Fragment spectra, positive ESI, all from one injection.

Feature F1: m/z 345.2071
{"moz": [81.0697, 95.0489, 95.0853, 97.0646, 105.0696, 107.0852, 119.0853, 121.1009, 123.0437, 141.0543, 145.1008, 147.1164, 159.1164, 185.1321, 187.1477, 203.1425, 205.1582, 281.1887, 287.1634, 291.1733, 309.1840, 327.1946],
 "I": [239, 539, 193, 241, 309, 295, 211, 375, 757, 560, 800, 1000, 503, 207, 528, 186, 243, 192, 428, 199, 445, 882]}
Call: Low-mass fragments fit 159.1164 C12H15+, 147.1164 C11H15+, 145.1008 C11H13+, 141.0543 C7H9O3+, 123.0437 C7H7O2+, 119.0853 C9H11+, 107.0852 C8H11+, 105.0696 C8H9+, 97.0646 C6H9O+, 95.0853 C7H11+, 95.0489 C6H7O+, 81.0697 C6H9+. Eluted at 296 s.

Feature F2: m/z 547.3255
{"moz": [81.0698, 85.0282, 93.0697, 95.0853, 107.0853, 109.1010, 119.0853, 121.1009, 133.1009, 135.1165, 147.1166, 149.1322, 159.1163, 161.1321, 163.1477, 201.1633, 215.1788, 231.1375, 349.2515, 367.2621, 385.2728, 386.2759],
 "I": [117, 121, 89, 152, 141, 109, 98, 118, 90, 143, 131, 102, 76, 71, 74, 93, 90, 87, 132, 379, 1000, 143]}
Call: Likely formula C31H46O8 ([M+H]+, ion C31H47O8+). Estimated probability 0.85. Eluted at 296 s.
Peaks: 385.2728 = C25H37O3+; 367.2621 = C25H35O2+; 349.2515 = C25H33O+; 231.1375 = C15H19O2+; 215.1788 = C16H23+; 201.1633 = C15H21+; 163.1477 = C12H19+; 161.1321 = C12H17+; 159.1163 = C12H15+; 149.1322 = C11H17+; 147.1166 = C11H15+; 135.1165 = C10H15+; 133.1009 = C10H13+; 119.0853 = C9H11+; 109.1010 = C8H13+; 107.0853 = C8H11+; 95.0853 = C7H11+; 93.0697 = C7H9+; 85.0282 = C4H5O2+; 81.0698 = C6H9+

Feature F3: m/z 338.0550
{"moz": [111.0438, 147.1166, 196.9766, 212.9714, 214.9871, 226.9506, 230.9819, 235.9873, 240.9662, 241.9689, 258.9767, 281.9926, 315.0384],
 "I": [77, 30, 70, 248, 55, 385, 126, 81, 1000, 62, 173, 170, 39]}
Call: Reads as inorganic or metal-containing ion. Estimated probability 0.80. Eluted at 296 s.

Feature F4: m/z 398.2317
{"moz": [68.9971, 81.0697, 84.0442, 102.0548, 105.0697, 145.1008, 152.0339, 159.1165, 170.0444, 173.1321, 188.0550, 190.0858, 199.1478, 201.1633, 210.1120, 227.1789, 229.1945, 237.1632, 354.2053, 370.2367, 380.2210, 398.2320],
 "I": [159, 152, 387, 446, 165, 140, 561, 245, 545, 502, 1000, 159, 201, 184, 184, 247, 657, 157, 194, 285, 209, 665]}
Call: Likely formula C24H31NO4 ([M+H]+, ion C24H32NO4+). Estimated probability 0.92. Eluted at 297 s.
Ranked candidates for C24H31NO4 [M+H]+: Altercrasin E, CC=CC1C=C2C=CC3CC(C)CCC3C2(C)C(=O)C12C(=O)NC(C(C)O)C2=O, p=0.15; CC=CC=CC1C=CC2CC(C)C=CC2C1(C)C(O)=C1C(=O)NC(C(C)O)C1=O (in silico), p=0.10; other, p=0.75
Peaks: 398.2320 = C24H32NO4+ (precursor); 380.2210 = C24H30NO3+ (H2O lost); 370.2367 = C23H32NO3+ (CO lost); 354.2053 = C22H28NO3+ (C2H4O lost); 237.1632 = C18H21+; 229.1945 = C17H25+; 227.1789 = C17H23+; 210.1120 = C11H16NO3+; 201.1633 = C15H21+; 199.1478 = C15H19+; 190.0858 = C11H12NO2+; 173.1321 = C13H17+; 170.0444 = C7H8NO4+; 159.1165 = C12H15+; 152.0339 = C7H6NO3+; 145.1008 = C11H13+; 105.0697 = C8H9+; 102.0548 = C4H8NO2+; 84.0442 = C4H6NO+; 81.0697 = C6H9+; 68.9971 = C3HO2+

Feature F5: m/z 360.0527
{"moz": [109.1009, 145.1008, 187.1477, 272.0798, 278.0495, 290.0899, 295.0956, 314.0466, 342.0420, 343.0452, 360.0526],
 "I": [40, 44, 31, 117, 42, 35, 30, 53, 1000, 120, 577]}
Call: Ion formula probably C17H14NO6S+. Estimated probability 0.83. Eluted at 297 s.
Peaks: 360.0526 = C17H14NO6S+ (precursor); 342.0420 = C17H12NO5S+ (H2O lost); 314.0466 = C16H12NO4S+ (CH2O2 lost)

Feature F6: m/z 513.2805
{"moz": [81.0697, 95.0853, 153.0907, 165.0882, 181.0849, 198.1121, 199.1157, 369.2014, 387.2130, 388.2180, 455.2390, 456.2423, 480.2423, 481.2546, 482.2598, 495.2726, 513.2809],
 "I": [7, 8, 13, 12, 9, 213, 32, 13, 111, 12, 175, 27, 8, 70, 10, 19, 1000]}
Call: Likely formula C28H42O7 ([M+Na]+, ion C28H42NaO7+). Estimated probability 0.95. Eluted at 298 s.
Peaks: 513.2809 = C28H42NaO7+ (precursor); 481.2546 = C27H38NaO6+ (CH4O lost); 455.2390 = C25H36NaO6+ (C3H6O lost); 387.2130 = C21H32NaO5+; 181.0849 = C10H13O3+; 165.0882 = C8H14NaO2+; 153.0907 = C9H13O2+

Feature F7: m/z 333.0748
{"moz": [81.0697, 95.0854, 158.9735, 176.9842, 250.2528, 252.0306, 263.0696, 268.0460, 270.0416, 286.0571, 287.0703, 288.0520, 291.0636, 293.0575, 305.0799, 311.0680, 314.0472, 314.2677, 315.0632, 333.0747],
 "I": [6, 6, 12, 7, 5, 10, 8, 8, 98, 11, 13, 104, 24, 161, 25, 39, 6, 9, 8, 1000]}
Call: Ion formula probably C20H13O5+. A better scan would help confirm this. Eluted at 299 s.

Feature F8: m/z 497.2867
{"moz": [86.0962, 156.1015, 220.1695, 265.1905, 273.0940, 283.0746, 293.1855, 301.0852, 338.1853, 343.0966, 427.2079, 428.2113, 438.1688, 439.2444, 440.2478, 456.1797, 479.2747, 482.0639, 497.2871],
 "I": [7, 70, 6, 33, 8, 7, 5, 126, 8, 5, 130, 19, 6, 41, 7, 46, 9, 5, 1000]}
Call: Ion formula C28H42NaO6+; adduct and structure open. A better scan would help confirm this. Eluted at 299 s.

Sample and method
Organism: Alternaria
Instrument: Q Exactive
Sample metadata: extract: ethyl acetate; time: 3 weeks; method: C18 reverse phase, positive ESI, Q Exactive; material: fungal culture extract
Dataset: Chemical and Genetic Fungal Diversity
